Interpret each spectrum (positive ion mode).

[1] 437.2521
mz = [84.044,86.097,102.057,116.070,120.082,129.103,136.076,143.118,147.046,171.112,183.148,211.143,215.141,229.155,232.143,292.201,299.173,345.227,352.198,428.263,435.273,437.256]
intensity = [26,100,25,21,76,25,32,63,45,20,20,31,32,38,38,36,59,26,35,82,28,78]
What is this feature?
Fragments with one fitting formula: 116.070 C5H10NO2+, 102.057 C4H8NO2+, 86.097 C5H12N+. Observed at 3.0 min.

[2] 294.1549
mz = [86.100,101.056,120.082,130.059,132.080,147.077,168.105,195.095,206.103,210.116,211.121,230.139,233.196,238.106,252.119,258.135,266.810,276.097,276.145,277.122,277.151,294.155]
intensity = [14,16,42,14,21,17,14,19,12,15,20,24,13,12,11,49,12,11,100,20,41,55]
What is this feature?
Ion C12H24NO7+, likely [M+H]+ of C12H23NO7; structure open. A better scan would help confirm this. (p = 0.72). Observed at 1.5 min.
Candidates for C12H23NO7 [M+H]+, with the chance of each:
- CC(C)CC(NC(C=O)C(O)C(O)C(O)CO)C(=O)O: 0.07
- CC(C)CC(NCC(=O)C(O)C(O)C(O)CO)C(=O)O: 0.03
- something else: 0.90
Annotated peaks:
- 120.082 C8H10N+
- 132.080 C9H10N+
- 168.105 C9H14NO2+
- 206.103 C8H16NO5+ loss of C4H8O2
- 210.116 C11H16NO3+ loss of CH8O4
- 230.139 C11H20NO4+ loss of CH2O2 + H2O
- 258.135 C12H20NO5+ loss of 2 H2O
- 276.145 C12H22NO6+ loss of H2O
- 294.155 C12H24NO7+ precursor

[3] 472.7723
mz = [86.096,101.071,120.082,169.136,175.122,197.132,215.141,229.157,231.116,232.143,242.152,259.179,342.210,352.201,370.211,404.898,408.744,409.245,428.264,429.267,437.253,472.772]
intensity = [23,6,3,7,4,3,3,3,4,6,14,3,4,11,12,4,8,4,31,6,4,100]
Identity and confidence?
Fragments with one fitting formula: 101.071 C4H9N2O+, 86.096 C5H12N+. Observed at 3.0 min.

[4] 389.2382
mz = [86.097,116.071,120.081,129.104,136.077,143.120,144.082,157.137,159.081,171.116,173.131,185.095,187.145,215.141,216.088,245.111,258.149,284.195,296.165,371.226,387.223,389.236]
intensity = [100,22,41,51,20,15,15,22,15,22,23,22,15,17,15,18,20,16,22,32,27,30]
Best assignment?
Ion C17H33N4O6+, likely [M+H]+ of C17H32N4O6; structure open. Class: Polypeptides. A better scan would help confirm this. (p = 0.85). Observed at 2.4 min.
Annotated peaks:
- 86.097 C5H12N+
- 116.071 C5H10NO2+
- 120.081 C8H10N+
- 129.104 C6H13N2O+
- 136.077 C8H10NO+
- 143.120 C7H15N2O+
- 144.082 C10H10N+
- 159.081 C11H11O+
- 171.116 C13H15+
- 173.131 C8H17N2O2+
- 185.095 C8H13N2O3+
- 187.145 C9H19N2O2+
- 215.141 C10H19N2O3+
- 216.088 C9H14NO5+
- 284.195 C14H26N3O3+
- 296.165 C14H22N3O4+ loss of C3H11NO2

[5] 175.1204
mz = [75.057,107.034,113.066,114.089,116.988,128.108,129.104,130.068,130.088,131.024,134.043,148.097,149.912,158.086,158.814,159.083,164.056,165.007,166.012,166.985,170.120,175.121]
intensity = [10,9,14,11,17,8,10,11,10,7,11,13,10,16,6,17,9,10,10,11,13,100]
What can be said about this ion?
Best ion formula, uncertain: C6H15N4O2+. A better scan would help confirm this. Observed at 0.8 min.

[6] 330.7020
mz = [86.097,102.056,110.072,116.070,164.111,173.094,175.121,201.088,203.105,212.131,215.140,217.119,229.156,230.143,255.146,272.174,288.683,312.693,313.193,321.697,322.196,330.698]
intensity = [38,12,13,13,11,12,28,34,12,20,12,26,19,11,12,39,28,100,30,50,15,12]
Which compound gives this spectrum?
Precursor loses H2O to 312.693. Fragments with one fitting formula: 116.070 C5H10NO2+, 102.056 C4H8NO2+, 86.097 C5H12N+. Observed at 2.0 min.

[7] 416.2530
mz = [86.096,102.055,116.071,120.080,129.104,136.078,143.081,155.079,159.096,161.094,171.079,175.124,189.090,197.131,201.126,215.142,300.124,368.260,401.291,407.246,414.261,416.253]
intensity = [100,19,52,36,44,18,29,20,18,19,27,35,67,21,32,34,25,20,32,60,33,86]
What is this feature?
Fragments with one fitting formula: 116.071 C5H10NO2+, 102.055 C4H8NO2+, 86.096 C5H12N+. Observed at 2.8 min.

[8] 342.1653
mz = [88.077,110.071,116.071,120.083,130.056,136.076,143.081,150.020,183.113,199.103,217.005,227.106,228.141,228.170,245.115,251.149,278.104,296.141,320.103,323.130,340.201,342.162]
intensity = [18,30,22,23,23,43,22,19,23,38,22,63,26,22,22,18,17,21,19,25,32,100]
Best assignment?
Fragments with one fitting formula: 116.071 C5H10NO2+, 88.077 C4H10NO+. Observed at 1.5 min.

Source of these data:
Organism: Mus musculus
MS platform: maXis
Preparation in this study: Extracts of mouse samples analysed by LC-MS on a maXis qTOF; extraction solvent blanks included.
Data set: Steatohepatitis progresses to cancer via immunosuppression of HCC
Keywords: HCC, NAFLD, NASH
